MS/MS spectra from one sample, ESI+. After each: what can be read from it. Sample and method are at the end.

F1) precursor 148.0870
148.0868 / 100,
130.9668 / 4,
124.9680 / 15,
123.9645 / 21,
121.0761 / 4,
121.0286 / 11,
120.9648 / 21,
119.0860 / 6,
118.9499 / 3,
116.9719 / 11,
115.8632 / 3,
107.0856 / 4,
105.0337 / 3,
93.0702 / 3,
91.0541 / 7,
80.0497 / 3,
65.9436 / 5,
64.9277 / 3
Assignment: Ion formula probably C8H10N3+. A better scan would help confirm this. Eluted at 2.3 min.

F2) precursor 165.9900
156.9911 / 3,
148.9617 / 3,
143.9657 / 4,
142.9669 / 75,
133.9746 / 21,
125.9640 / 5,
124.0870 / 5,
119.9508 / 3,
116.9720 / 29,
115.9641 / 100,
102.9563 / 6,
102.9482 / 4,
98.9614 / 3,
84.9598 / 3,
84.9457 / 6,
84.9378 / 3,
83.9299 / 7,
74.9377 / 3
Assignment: Reads as inorganic or metal-containing ion. (p = 0.80). Eluted at 2.4 min.

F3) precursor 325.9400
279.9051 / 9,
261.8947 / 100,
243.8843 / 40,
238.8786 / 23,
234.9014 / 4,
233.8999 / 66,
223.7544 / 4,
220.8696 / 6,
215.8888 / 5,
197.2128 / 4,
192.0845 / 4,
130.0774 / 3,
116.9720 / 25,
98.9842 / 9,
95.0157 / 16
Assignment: Reads as inorganic or metal-containing ion. (p = 0.80). Eluted at 2.4 min.

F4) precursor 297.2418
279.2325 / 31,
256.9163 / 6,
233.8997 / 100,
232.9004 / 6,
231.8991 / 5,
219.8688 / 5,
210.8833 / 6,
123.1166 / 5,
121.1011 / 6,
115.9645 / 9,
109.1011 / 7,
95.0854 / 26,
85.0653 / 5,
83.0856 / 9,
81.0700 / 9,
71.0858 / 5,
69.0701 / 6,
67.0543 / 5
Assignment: Ion formula probably C18H33O3+. Some main peaks are unassigned, so the spectrum may be mixed. Eluted at 2.4 min.

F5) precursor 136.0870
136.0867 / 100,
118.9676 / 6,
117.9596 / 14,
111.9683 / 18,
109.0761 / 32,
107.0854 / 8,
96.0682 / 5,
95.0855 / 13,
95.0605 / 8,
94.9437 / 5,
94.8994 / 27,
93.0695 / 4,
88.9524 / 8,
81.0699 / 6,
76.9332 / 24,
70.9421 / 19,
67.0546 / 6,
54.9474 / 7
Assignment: Ion formula C7H10N3+; adduct and structure open. Eluted at 2.5 min.

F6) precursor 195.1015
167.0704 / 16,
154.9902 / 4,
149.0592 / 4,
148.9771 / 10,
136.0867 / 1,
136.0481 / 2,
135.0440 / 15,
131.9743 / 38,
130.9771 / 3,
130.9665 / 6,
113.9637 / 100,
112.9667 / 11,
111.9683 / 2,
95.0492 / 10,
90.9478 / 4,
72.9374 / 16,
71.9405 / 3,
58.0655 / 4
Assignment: Ion formula probably C11H15O3+. Some main peaks are unassigned, so the spectrum may be mixed. Eluted at 2.5 min.

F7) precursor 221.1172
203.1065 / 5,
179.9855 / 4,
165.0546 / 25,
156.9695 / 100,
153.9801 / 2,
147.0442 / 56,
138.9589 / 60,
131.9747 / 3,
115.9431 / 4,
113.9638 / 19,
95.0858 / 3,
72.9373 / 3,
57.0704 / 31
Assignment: Likely formula C13H16O3 ([M+H]+, ion C13H17O3+). Some main peaks are unassigned, so the spectrum may be mixed. Eluted at 2.5 min.

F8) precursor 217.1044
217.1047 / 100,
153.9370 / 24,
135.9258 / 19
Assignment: Reads as inorganic or metal-containing ion. A better scan would help confirm this. (p = 0.78). Eluted at 2.5 min.

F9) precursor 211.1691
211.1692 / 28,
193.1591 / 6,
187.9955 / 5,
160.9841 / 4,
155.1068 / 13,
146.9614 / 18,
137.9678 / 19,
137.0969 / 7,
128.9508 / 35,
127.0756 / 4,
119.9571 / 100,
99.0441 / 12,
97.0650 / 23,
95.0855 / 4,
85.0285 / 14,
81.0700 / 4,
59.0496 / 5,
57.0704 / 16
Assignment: Ion formula probably C13H23O2+. Some main peaks are unassigned, so the spectrum may be mixed. Eluted at 2.5 min.

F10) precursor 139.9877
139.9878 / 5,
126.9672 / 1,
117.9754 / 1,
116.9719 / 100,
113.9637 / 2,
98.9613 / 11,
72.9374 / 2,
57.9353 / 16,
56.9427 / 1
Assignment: Reads as inorganic or metal-containing ion. (p = 0.80). Eluted at 2.5 min.

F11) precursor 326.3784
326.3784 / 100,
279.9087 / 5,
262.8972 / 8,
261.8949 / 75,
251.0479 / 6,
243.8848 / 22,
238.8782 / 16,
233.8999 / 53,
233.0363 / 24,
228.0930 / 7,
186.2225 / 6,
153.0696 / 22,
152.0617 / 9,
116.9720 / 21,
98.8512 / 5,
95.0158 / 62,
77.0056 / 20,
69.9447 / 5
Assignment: Ion formula probably C22H48N+. A better scan would help confirm this. Some main peaks are unassigned, so the spectrum may be mixed. Eluted at 2.5 min.

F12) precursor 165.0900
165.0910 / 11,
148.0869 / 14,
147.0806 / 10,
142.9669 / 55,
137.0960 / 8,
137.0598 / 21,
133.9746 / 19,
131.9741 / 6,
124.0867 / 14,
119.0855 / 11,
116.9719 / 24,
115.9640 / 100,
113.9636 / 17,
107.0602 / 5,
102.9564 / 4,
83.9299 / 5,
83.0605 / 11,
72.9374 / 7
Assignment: Likely formula C10H12O2 ([M+H]+, ion C10H13O2+). Some main peaks are unassigned, so the spectrum may be mixed. Eluted at 2.5 min.

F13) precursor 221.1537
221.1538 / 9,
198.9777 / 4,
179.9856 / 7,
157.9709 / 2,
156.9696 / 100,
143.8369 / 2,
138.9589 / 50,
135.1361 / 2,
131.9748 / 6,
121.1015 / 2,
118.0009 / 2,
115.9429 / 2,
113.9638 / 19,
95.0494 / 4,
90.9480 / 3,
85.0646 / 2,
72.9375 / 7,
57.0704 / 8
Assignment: Ion formula probably C14H21O2+. The call may need more than this one scan. Some main peaks are unassigned, so the spectrum may be mixed. Eluted at 2.5 min.

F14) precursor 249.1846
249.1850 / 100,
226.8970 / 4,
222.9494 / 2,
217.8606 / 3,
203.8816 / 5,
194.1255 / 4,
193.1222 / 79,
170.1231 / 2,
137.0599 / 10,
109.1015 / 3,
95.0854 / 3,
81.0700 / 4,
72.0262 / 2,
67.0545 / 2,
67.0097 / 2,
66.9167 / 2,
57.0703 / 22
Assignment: [M+H]+ of C16H24O2; probably 3',5'-Bis(tert-butyl)-4'-hydroxyacetophenone, CC(=O)c1cc(C(C)(C)C)c(O)c(C(C)(C)C)c1 or a near isomer. (p = 0.70). Eluted at 2.5 min.
Fragment ions: m/z 57.0703 C4H9+; m/z 81.0700 C6H9+; m/z 109.1015 C8H13+; m/z 137.0599 C8H9O2+; m/z 193.1222 C12H17O2+; m/z 249.1850 precursor
Ranked candidates for C16H24O2 [M+H]+: 3',5'-Bis(tert-butyl)-4'-hydroxyacetophenone, CC(=O)c1cc(C(C)(C)C)c(O)c(C(C)(C)C)c1 (37%); 1-(3,5-ditert-butyl-2-hydroxyphenyl)ethanone, CC(=O)c1cc(C(C)(C)C)cc(C(C)(C)C)c1O (3%); 7-tert-butyl-2,2,8-trimethyl-3,4-dihydrochromen-6-ol, Cc1c2c(cc(O)c1C(C)(C)C)CCC(C)(C)O2 (3%); not listed (57%)

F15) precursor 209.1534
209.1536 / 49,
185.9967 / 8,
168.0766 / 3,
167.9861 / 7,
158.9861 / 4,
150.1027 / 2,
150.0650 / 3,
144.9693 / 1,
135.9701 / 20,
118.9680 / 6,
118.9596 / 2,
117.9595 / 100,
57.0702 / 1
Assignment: Ion formula probably C13H21O2+. This ion alone may not settle the call. Some main peaks are unassigned, so the spectrum may be mixed. Eluted at 2.5 min.

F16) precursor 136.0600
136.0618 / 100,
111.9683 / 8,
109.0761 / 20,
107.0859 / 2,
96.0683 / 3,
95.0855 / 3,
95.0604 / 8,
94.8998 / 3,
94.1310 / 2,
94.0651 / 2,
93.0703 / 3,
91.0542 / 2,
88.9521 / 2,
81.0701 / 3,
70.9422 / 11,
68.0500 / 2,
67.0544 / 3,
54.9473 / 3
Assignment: Small ions: 68.0500 C4H6N+, 67.0544 C5H7+. Eluted at 2.5 min.

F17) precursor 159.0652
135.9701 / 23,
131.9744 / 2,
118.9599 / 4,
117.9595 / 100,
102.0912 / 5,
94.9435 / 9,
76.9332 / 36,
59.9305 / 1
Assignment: Reads as inorganic or metal-containing ion. (p = 0.80). Eluted at 2.6 min.

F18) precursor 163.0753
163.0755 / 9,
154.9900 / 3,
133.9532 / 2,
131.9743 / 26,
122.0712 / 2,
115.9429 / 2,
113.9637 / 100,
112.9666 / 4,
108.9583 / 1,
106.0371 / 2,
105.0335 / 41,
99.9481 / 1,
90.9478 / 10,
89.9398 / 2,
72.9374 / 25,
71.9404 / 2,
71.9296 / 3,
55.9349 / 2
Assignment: Ion formula C10H11O2+; adduct and structure open. Some main peaks are unassigned, so the spectrum may be mixed. Eluted at 2.6 min.

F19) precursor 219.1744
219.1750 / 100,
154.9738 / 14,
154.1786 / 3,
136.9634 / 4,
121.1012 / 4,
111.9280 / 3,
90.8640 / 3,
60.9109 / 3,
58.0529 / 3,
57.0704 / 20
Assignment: Ion formula probably C15H23O+. Eluted at 2.6 min.

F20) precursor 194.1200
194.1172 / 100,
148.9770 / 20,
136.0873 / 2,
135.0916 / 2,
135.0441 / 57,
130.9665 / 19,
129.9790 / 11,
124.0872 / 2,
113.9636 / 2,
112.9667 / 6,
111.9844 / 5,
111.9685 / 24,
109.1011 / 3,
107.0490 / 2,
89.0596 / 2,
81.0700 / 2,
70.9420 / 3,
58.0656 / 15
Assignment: Likely formula C11H15NO2 ([M+H]+, ion C11H16NO2+). Eluted at 2.6 min.

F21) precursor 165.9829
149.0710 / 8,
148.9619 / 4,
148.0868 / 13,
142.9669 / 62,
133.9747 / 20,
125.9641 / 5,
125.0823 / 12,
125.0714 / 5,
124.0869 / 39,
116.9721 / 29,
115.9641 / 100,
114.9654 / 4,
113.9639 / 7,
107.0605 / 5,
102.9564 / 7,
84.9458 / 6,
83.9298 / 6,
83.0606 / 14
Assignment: Reads as inorganic or metal-containing ion. (p = 0.80). Eluted at 2.6 min.

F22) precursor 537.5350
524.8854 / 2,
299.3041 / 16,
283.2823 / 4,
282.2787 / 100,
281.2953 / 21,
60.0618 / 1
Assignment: Tentatively N-[2-(hexadecanoylamino)ethyl]hexadecanamide, CCCCCCCCCCCCCCCC(=O)NCCNC(=O)CCCCCCCCCCCCCCC or a related isomer (C34H68N2O2, [M+H]+). (p = 0.51). Eluted at 2.6 min.
Fragment ions: m/z 281.2953 C18H37N2+; m/z 282.2787 C18H36NO+; m/z 299.3041 C18H39N2O+
Ranked candidates for C34H68N2O2 [M+H]+: N-[2-(hexadecanoylamino)ethyl]hexadecanamide, CCCCCCCCCCCCCCCC(=O)NCCNC(=O)CCCCCCCCCCCCCCC (40%); not listed (60%)

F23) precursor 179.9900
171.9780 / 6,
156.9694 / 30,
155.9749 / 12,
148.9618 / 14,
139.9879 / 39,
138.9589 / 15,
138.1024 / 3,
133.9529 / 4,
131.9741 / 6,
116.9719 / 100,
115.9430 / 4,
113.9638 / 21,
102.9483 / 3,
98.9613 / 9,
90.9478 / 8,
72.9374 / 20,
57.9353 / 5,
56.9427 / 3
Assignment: Reads as inorganic or metal-containing ion. (p = 0.80). Eluted at 2.6 min.

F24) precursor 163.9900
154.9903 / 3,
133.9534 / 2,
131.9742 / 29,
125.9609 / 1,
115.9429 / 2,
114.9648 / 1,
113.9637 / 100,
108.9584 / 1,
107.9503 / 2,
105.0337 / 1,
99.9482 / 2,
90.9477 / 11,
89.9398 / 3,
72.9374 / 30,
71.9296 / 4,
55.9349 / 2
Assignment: Reads as inorganic or metal-containing ion. (p = 0.80). Eluted at 2.6 min.

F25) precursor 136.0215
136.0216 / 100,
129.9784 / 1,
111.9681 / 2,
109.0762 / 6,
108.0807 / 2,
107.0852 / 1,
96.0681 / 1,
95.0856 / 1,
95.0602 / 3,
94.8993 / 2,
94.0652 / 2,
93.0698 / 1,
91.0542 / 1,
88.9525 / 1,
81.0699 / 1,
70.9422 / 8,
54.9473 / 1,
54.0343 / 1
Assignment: Ion formula probably C7H6NS+. The call may need more than this one scan. Eluted at 2.6 min.

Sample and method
Mass spectrometer: Q Exactive
Sample metadata: run type: blank
Study: ABX 3D Mouse Plates 22-28
MassIVE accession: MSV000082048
